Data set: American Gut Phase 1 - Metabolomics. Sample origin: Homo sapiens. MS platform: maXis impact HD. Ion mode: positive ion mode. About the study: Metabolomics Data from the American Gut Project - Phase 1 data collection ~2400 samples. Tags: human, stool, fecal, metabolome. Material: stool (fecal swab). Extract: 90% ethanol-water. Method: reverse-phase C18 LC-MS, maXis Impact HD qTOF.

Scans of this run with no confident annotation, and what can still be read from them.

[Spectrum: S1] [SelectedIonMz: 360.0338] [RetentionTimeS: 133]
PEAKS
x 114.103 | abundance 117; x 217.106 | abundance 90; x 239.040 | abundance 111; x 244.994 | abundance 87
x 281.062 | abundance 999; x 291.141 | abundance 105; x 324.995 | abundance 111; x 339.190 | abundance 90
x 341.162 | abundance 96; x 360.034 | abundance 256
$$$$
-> [M+Na]+ of C8H15N7O2S3; best candidate, uncertain: famotidine, NC(N)=Nc1nc(CSCCC(N)=NS(N)(=O)=O)cs1. Estimated probability 0.58.
Candidates for C8H15N7O2S3 [M+Na]+, with the chance of each: famotidine, NC(N)=Nc1nc(CSCCC(N)=NS(N)(=O)=O)cs1, p=0.58; other, p=0.42
Peak formulas, by exact mass: 114.103 C5H12N3+; 239.040 C7H12N4NaS2+; 281.062 C8H14N6NaS2+ loss of HNO2S; 360.034 precursor

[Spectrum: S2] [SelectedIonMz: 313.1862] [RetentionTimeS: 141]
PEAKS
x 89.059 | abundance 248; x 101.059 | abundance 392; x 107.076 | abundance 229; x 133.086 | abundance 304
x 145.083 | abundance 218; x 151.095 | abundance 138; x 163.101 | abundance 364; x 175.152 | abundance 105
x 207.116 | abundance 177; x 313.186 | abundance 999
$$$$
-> Tentative composition C13H29O8+.

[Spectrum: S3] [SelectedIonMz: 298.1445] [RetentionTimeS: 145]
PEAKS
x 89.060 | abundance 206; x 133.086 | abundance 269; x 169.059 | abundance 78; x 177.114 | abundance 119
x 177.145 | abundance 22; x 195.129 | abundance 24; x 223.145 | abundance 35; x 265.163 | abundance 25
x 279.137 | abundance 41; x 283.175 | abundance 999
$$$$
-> Low-mass fragments fit 89.060 C4H9O2+. Possible markers: 89.060 (polyethylene glycol unit).

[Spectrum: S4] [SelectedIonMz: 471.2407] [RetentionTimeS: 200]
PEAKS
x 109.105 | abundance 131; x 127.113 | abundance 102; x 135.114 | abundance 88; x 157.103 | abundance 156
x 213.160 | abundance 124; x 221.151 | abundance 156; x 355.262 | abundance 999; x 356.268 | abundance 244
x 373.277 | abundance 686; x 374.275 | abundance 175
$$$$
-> Tentative composition C24H39O7S+. This scan alone may not settle the call. Some main peaks are unassigned, so the spectrum may be mixed.

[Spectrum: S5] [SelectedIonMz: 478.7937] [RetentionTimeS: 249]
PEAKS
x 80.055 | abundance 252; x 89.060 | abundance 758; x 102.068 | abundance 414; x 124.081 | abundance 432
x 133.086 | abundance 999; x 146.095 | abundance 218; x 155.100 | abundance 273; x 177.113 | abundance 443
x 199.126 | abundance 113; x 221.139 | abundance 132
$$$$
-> Low-mass fragments fit 89.060 C4H9O2+. Possible markers: 89.060 (polyethylene glycol unit).

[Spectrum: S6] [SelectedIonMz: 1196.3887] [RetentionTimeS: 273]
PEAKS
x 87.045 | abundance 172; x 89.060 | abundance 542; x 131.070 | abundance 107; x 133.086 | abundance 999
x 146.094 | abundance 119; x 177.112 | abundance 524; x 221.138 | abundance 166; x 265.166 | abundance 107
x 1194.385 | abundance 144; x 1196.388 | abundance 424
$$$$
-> Low-mass fragments fit 89.060 C4H9O2+, 87.045 C4H7O2+. Possible markers: 89.060 (polyethylene glycol unit).

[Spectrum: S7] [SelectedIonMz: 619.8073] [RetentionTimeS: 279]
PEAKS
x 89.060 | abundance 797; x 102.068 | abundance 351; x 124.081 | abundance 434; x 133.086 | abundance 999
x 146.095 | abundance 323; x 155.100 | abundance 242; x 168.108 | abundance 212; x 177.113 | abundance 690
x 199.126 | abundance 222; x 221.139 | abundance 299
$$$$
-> Low-mass fragments fit 89.060 C4H9O2+. Possible markers: 89.060 (polyethylene glycol unit).

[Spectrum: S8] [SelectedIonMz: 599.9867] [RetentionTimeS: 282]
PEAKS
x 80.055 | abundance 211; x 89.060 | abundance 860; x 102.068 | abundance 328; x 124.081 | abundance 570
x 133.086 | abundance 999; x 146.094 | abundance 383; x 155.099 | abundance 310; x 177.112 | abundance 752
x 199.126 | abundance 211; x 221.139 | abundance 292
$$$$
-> Low-mass fragments fit 89.060 C4H9O2+. Possible markers: 89.060 (polyethylene glycol unit).

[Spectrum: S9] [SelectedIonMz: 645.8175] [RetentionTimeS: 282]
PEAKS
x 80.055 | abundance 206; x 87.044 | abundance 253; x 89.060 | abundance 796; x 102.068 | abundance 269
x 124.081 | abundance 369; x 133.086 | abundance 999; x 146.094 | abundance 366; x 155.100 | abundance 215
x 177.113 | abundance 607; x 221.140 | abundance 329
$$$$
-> Low-mass fragments fit 89.060 C4H9O2+, 87.044 C4H7O2+. Possible markers: 89.060 (polyethylene glycol unit).

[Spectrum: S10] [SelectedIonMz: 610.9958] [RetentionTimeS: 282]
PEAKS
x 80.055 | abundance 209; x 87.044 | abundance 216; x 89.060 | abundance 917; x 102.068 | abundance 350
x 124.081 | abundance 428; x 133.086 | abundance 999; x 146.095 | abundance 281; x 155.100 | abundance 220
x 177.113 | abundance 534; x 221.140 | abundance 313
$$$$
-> Low-mass fragments fit 89.060 C4H9O2+, 87.044 C4H7O2+. Possible markers: 89.060 (polyethylene glycol unit).

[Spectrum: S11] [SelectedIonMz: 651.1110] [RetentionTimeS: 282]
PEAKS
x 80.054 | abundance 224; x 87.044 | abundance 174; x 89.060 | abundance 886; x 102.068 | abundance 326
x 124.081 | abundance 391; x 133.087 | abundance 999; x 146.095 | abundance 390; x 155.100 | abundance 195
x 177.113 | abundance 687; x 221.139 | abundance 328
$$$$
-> Low-mass fragments fit 89.060 C4H9O2+, 87.044 C4H7O2+. Possible markers: 89.060 (polyethylene glycol unit).

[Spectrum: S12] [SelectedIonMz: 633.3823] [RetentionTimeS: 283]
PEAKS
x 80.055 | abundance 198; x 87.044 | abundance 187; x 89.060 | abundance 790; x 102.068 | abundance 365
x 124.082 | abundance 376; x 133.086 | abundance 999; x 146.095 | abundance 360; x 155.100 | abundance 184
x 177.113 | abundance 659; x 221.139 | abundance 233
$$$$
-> Low-mass fragments fit 89.060 C4H9O2+, 87.044 C4H7O2+. Possible markers: 89.060 (polyethylene glycol unit).

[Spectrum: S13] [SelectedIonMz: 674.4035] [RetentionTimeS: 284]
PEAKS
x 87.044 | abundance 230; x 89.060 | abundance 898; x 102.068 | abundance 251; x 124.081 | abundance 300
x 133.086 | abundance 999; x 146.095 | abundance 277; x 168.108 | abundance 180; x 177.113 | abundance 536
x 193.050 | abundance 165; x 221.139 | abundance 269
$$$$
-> Low-mass fragments fit 89.060 C4H9O2+, 87.044 C4H7O2+. Possible markers: 89.060 (polyethylene glycol unit).

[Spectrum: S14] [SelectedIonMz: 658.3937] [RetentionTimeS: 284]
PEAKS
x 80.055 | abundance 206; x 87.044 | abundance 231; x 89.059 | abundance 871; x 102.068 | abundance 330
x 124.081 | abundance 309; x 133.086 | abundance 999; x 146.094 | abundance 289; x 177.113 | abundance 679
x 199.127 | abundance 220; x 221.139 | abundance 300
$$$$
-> Low-mass fragments fit 89.059 C4H9O2+, 87.044 C4H7O2+. Possible markers: 89.059 (polyethylene glycol unit).

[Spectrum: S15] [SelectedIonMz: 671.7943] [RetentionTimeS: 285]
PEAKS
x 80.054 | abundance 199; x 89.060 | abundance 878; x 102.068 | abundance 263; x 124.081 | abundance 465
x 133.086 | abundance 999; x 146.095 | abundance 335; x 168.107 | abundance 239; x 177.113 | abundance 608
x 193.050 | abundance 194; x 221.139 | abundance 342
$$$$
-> Low-mass fragments fit 89.060 C4H9O2+. Possible markers: 89.060 (polyethylene glycol unit).

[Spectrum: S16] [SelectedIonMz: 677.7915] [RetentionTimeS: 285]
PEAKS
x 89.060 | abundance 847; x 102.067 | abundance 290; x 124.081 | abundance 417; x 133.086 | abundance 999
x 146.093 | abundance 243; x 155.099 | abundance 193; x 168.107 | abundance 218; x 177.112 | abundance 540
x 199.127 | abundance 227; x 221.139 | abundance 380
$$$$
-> Low-mass fragments fit 89.060 C4H9O2+. Possible markers: 89.060 (polyethylene glycol unit).

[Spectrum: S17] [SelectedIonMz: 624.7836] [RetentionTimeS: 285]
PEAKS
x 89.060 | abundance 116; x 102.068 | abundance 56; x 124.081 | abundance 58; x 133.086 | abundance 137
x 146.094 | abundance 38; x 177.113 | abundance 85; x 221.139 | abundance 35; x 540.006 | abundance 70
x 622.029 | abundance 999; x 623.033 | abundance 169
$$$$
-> Low-mass fragments fit 89.060 C4H9O2+.

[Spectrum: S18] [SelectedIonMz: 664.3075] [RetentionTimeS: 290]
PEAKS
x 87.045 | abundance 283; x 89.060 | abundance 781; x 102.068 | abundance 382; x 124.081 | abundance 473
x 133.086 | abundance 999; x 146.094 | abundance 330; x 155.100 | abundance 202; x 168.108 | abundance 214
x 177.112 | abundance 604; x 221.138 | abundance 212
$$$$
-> Low-mass fragments fit 89.060 C4H9O2+, 87.045 C4H7O2+. Possible markers: 89.060 (polyethylene glycol unit).

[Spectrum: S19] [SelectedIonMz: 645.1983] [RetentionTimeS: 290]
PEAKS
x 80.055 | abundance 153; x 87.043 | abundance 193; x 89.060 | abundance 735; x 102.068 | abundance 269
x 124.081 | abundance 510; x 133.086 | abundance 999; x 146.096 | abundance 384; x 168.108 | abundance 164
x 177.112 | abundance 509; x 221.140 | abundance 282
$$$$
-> Low-mass fragments fit 146.096 C10H12N+, 89.060 C4H9O2+, 87.043 C4H7O2+. Possible markers: 89.060 (polyethylene glycol unit).

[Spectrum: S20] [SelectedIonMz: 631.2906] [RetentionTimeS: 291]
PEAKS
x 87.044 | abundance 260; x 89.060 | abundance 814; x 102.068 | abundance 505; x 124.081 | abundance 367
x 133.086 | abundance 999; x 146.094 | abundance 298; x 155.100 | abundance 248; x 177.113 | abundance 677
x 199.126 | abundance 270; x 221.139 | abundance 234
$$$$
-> Low-mass fragments fit 89.060 C4H9O2+, 87.044 C4H7O2+. Possible markers: 89.060 (polyethylene glycol unit).

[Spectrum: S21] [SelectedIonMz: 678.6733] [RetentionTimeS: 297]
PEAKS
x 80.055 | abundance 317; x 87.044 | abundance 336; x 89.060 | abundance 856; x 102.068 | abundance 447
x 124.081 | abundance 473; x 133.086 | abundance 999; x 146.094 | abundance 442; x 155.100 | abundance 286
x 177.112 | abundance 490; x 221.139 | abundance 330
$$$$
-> Low-mass fragments fit 89.060 C4H9O2+, 87.044 C4H7O2+. Possible markers: 89.060 (polyethylene glycol unit).

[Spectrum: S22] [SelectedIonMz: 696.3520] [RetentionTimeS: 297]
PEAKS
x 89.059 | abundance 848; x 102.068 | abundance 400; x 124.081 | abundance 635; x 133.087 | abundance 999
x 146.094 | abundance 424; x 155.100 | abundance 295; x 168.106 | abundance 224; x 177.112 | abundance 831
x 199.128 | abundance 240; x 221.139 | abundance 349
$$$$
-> Low-mass fragments fit 89.059 C4H9O2+. Possible markers: 89.059 (polyethylene glycol unit).

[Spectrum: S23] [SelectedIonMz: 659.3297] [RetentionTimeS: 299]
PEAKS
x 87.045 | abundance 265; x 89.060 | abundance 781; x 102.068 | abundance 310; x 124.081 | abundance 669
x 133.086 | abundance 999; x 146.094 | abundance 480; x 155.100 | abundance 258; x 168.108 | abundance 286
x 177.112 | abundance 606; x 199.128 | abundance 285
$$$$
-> Low-mass fragments fit 89.060 C4H9O2+, 87.045 C4H7O2+. Possible markers: 89.060 (polyethylene glycol unit).

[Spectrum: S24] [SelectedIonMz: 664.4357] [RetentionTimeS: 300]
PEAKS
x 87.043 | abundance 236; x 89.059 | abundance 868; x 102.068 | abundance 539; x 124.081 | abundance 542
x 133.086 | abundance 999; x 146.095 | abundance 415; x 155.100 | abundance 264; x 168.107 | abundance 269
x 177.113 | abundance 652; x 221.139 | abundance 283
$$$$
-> Low-mass fragments fit 89.059 C4H9O2+, 87.043 C4H7O2+. Possible markers: 89.059 (polyethylene glycol unit).

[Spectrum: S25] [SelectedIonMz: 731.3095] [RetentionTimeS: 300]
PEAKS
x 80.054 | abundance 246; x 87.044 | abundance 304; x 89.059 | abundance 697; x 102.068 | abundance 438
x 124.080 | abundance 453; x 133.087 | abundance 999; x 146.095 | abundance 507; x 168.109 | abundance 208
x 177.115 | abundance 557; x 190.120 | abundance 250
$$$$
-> Low-mass fragments fit 89.059 C4H9O2+, 87.044 C4H7O2+. Possible markers: 89.059 (polyethylene glycol unit).

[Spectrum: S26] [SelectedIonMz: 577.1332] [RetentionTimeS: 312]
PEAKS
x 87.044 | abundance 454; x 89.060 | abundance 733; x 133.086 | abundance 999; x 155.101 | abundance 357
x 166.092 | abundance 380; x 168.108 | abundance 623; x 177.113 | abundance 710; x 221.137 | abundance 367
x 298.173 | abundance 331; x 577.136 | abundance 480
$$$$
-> The ion is C30H25O12+. Another ion of the same compound would help confirm this. Some main peaks are unassigned, so the spectrum may be mixed.

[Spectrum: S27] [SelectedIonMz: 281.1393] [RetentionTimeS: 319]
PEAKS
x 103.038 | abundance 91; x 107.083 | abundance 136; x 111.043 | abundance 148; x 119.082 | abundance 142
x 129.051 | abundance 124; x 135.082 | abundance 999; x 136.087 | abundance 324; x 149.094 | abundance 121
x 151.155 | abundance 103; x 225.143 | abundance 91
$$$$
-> Tentative composition C15H21O5+. This scan alone may not settle the call.

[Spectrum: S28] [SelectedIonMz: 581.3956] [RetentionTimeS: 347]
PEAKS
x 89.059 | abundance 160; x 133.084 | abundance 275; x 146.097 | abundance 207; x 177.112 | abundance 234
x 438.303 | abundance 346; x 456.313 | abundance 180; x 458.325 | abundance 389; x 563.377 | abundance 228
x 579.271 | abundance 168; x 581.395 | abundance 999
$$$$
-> Low-mass fragments fit 146.097 C10H12N+, 89.059 C4H9O2+. Possible markers: 89.059 (polyethylene glycol unit).

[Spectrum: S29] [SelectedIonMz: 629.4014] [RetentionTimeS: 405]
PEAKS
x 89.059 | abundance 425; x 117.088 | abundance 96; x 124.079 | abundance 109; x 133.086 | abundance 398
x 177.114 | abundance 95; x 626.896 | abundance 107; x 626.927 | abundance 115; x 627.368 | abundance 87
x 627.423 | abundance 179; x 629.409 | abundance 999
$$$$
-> Low-mass fragments fit 89.059 C4H9O2+. Possible markers: 89.059 (polyethylene glycol unit).

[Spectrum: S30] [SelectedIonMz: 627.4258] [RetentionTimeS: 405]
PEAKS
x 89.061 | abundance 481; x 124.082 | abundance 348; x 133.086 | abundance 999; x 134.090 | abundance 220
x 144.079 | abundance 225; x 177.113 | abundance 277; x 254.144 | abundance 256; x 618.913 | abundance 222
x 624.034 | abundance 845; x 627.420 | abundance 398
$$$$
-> No annotation.
